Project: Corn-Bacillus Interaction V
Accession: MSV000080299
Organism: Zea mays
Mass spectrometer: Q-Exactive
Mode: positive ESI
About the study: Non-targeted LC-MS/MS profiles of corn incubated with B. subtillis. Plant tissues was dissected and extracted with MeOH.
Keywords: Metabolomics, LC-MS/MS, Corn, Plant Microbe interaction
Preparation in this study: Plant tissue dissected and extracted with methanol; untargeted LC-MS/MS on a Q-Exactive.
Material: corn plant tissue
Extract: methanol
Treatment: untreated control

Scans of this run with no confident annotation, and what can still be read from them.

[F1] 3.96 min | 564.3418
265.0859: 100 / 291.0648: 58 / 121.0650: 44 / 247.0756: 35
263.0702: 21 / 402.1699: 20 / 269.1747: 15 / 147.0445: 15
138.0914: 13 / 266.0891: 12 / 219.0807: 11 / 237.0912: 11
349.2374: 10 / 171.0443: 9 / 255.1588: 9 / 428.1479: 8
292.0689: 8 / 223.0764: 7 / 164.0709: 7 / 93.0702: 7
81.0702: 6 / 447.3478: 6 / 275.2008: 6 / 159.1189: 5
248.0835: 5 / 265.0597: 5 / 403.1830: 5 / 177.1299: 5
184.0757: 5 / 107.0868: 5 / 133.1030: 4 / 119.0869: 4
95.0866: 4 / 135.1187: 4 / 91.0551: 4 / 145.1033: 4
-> Low-mass fragments fit 93.0702 C7H9+, 81.0702 C6H9+.

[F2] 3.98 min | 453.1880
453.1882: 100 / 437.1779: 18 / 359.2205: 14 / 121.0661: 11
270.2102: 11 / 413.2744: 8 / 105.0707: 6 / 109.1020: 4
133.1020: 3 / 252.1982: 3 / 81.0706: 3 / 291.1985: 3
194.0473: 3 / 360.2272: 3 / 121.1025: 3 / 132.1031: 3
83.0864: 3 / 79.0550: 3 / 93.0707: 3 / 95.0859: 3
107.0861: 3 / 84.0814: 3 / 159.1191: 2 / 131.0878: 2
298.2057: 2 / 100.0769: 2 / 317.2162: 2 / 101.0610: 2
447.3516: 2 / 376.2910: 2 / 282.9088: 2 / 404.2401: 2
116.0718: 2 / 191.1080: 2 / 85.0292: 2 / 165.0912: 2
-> Low-mass fragments fit 133.1020 C10H13+, 109.1020 C8H13+, 107.0861 C8H11+, 105.0707 C8H9+, 95.0859 C7H11+, 93.0707 C7H9+, 85.0292 C4H5O2+, 84.0814 C5H10N+, 83.0864 C6H11+, 81.0706 C6H9+, 79.0550 C6H7+.

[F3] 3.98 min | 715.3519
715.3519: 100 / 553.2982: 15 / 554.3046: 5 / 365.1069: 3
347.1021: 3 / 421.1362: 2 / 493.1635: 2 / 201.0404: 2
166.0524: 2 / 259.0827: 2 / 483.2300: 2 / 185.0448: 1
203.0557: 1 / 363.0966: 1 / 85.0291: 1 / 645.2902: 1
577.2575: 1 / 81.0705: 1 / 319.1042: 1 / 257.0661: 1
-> Ion C33H56NaO15+, likely [M+Na]+ of C33H56O15; structure open. A better scan would help confirm this.
Peaks: 81.0705 C6H9+; 85.0291 C4H5O2+; 185.0448 C8H9O5+; 201.0404 C8H9O6+; 203.0557 C8H11O6+; 259.0827 C11H15O7+; 319.1042 C13H19O9+; 421.1362 C17H25O12+; 553.2982 C27H46NaO10+; 554.3046 C27H47NaO10+•; 715.3519 C33H56NaO15+ (precursor)

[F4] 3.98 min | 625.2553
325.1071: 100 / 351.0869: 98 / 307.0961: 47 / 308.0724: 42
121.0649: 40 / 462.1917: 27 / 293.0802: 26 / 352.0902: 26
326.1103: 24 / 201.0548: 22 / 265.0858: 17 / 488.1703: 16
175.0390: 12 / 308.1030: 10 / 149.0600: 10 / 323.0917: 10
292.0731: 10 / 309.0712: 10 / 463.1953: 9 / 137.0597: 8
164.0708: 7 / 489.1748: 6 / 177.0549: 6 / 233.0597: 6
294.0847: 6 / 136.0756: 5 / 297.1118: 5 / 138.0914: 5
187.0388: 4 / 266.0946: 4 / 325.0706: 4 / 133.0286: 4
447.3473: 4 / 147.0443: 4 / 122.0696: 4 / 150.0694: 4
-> Likely Grossamide or its isomer, COc1cc(C2Oc3c(OC)cc(C=CC(=O)NCCc4ccc(O)cc4)cc3C2C(=O)NCCc2ccc(O)cc2)ccc1O or a close isomer (C36H36N2O8, [M+H]+).
Peaks: 121.0649 C8H9O+; 136.0756 C8H10NO+; 137.0597 C8H9O2+; 138.0914 C8H12NO+; 149.0600 C9H9O2+; 164.0708 C9H10NO2+; 175.0390 C10H7O3+; 177.0549 C10H9O3+; 187.0388 C11H7O3+; 201.0548 C12H9O3+; 233.0597 C16H9O2+; 265.0858 C17H13O3+; 293.0802 C18H13O4+; 297.1118 C18H17O4+; 307.0961 C19H15O4+; 308.1030 C19H16O4+•; 323.0917 C19H15O5+; 325.0706 C18H13O6+; 325.1071 C19H17O5+; 351.0869 C20H15O6+; 462.1917 C27H28NO6+; 488.1703 C28H26NO7+
Structure candidates for C36H36N2O8 [M+H]+, most likely first: Grossamide or its isomer, COc1cc(C2Oc3c(OC)cc(C=CC(=O)NCCc4ccc(O)cc4)cc3C2C(=O)NCCc2ccc(O)cc2)ccc1O, p=36%; COc1cc(C=C(C(=O)NCCc2ccc(O)cc2)C(=Cc2ccc(O)c(OC)c2)C(=O)NCCc2ccc(O)cc2)ccc1O, p=5%; COc1cc(O)cc(C2Oc3c(OC)cc(C=CC(=O)NCCc4ccc(O)cc4)cc3C2C(=O)NCCc2ccc(O)cc2)c1, p=3%; something else, p=56%

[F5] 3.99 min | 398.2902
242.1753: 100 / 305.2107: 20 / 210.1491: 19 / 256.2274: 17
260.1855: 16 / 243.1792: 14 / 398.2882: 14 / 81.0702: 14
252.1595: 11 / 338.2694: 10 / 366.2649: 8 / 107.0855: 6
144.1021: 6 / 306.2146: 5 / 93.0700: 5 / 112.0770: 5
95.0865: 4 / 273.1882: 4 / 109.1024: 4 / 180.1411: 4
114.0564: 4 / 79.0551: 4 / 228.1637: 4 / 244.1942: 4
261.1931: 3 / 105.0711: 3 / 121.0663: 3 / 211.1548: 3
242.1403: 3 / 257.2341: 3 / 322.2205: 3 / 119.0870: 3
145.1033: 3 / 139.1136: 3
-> Tentative composition C22H40NO5+.
Peaks: 81.0702 C6H9+; 93.0700 C7H9+; 95.0865 C7H11+; 107.0855 C8H11+; 144.1021 C7H14NO2+; 210.1491 C12H20NO2+; 242.1753 C13H24NO3+; 252.1595 C14H22NO3+; 256.2274 C15H30NO2+; 260.1855 C13H26NO4+; 305.2107 C19H29O3+ loss of C3H11NO2; 338.2694 C20H36NO3+ loss of C2H4O2; 366.2649 C21H36NO4+ loss of CH4O; 398.2882 C22H40NO5+ (precursor)

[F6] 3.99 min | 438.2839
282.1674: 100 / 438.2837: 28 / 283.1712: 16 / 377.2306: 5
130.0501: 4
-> Ion C22H41NNaO6+, likely [M+Na]+ of C22H41NO6; structure open. This ion alone may not settle the call.
Peaks: 282.1674 C13H25NNaO4+; 377.2306 C20H34NaO5+ loss of C2H7NO; 438.2837 C22H41NNaO6+ (precursor)

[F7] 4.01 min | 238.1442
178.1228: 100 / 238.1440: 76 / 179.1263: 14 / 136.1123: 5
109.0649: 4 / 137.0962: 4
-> Ion C13H20NO3+, likely [M+H]+ of C13H19NO3; structure open.
Peaks: 109.0649 C7H9O+; 136.1123 C9H14N+; 178.1228 C11H16NO+ loss of C2H4O2; 238.1440 C13H20NO3+ (precursor)

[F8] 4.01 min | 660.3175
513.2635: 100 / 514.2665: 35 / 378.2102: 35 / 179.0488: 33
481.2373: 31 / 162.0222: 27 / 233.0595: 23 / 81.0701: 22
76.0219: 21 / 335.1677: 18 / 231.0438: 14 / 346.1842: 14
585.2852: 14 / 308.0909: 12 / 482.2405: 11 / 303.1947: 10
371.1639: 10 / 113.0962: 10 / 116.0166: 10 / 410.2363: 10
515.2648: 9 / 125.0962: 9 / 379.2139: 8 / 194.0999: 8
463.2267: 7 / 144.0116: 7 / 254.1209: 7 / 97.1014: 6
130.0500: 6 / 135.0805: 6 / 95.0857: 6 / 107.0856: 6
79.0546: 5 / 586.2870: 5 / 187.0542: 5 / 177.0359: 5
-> Mass differences fit C2H5NO2 to 585.2852. Low-mass fragments fit 130.0500 C5H8NO3+, 107.0856 C8H11+, 97.1014 C7H13+, 95.0857 C7H11+, 81.0701 C6H9+, 79.0546 C6H7+.
